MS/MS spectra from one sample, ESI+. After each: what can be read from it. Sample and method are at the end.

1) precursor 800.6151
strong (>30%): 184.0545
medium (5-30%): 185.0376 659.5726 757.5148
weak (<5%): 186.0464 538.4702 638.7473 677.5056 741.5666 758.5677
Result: Ion formula C45H87NO8P+; adduct and structure open. A better scan would help confirm this. Some main peaks are unassigned, so the spectrum may be mixed. RT = 1312 s

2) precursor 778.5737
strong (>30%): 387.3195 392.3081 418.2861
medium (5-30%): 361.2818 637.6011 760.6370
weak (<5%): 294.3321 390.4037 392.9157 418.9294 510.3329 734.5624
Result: Ion formula probably C45H81NO7P+. RT = 1319 s

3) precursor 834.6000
strong (>30%): 146.9820 [C2H5NaO4P+] 651.5327 775.5255 [C43H77NaO8P+ loss of C3H9N] 834.6001 [precursor]
medium (5-30%): 629.5512 [C41H73O4+]
weak (<5%): 184.0737 469.2686 491.2538
Result: Ion formula probably C46H86NNaO8P+. RT = 1283 s

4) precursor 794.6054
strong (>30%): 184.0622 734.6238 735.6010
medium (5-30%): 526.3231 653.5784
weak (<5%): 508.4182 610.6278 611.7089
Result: Ion formula probably C46H85NO7P+. RT = 1300 s

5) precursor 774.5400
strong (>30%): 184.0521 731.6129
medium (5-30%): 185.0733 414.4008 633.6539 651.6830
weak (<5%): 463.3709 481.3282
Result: Ion formula probably C43H78NNaO7P+. A better scan would help confirm this. Some main peaks are unassigned, so the spectrum may be mixed. RT = 1317 s

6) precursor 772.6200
strong (>30%): 184.0485
medium (5-30%): 185.0408 631.6400 [C43H83O2+]
weak (<5%): 186.0657 502.3382 503.3421 629.6382 630.6075 754.7490
Result: Ion formula probably C44H87NO7P+. A better scan would help confirm this. RT = 1305 s

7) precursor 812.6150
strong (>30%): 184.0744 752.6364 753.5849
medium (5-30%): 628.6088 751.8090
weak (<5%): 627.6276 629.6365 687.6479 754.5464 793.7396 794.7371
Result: Ion formula probably C46H87NO8P+. A better scan would help confirm this. RT = 1321 s

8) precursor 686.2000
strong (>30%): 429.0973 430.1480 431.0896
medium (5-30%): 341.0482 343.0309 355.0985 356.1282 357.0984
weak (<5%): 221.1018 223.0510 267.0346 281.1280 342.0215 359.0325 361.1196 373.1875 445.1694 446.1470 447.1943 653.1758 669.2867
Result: Reads as siloxane background ion. A better scan would help confirm this. RT = 1305 s

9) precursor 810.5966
strong (>30%): 146.9820 [C2H5NaO4P+] 184.0736 605.5511 [C39H73O4+] 627.5322
medium (5-30%): 467.2538 [C23H41NaO6P+] 606.5549 628.5370 751.5247 [C41H77NaO8P+ loss of C3H9N] 810.5997 [precursor]
weak (<5%): 95.0853 109.1011 124.9999 265.2528 267.2684 469.2700 504.3448 506.3603 526.3282 752.5305
Result: Ion formula probably C44H86NNaO8P+. A better scan would help confirm this. RT = 1323 s

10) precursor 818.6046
strong (>30%): 184.0500 759.6240
medium (5-30%): 550.5059 677.7679 758.5830 [C46H81NO5P+ loss of C2H4O2] 775.7088
weak (<5%): 502.4720 506.3801 508.4434 635.6402 675.7498 676.7752 774.6030 788.4927 801.7302
Result: Ion formula probably C48H85NO7P+. A better scan would help confirm this. RT = 1273 s

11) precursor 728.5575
strong (>30%): 392.3146 [C24H42NO3+]
medium (5-30%): 337.3023 710.6230
weak (<5%): 390.4340 392.9940 587.5489
Result: Ion formula probably C41H79NO7P+. Class: Glycerophospholipids. RT = 1327 s

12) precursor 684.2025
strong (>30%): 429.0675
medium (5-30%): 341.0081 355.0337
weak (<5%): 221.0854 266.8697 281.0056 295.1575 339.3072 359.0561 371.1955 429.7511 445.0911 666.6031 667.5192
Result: Reads as siloxane background ion. A better scan would help confirm this. RT = 1314 s

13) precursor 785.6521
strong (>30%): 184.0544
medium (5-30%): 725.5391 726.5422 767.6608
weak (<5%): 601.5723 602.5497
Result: Ion formula probably C45H90N2O6P+. Some main peaks are unassigned, so the spectrum may be mixed. RT = 1320 s

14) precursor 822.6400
strong (>30%): 184.0285 [C8H9O3P+•] 763.6078
medium (5-30%): 639.6035 762.7271 822.6488
weak (<5%): 185.0410 508.4058 680.6155 681.6830
Result: Ion formula probably C48H89NO7P+. A better scan would help confirm this. RT = 1301 s

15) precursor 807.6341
strong (>30%): 624.5688 748.5620 [C42H80NNaO6P+ loss of C3H9N]
medium (5-30%): 146.9819 [C2H5NaO4P+]
weak (<5%): 584.5772 602.5873 625.5740 749.5709 807.6350 [precursor]
Result: A weak lead: SM 40:2;O2, C45H89N2O6P, [M+Na]+. RT = 1337 s

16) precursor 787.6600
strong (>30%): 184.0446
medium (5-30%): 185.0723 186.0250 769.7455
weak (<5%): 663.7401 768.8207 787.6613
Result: A weak lead: SM 40:2;O2, C45H89N2O6P, [M+H]+. What was isolated is the M+2 isotope of that ion. RT = 1343 s

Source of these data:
Mass spectrometer: LTQ Velos ETD
Method: LC-MS/MS lipidomics positive mode
Run type: pooled QC
Study: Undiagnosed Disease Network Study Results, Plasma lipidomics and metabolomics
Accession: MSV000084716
